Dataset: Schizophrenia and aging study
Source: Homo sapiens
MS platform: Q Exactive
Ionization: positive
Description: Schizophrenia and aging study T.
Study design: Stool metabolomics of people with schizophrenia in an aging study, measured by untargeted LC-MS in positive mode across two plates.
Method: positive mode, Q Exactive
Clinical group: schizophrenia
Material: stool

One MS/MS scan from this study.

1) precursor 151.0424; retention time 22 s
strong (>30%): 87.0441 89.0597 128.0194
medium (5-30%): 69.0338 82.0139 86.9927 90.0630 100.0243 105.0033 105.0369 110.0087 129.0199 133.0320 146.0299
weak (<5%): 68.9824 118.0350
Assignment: Ion formula probably C5H11O3S+. (p = 0.68).
Peak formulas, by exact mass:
69.0338 C4H5O+
87.0441 C4H7O2+
89.0597 C4H9O2+
105.0369 C4H9OS+
133.0320 C5H9O2S+
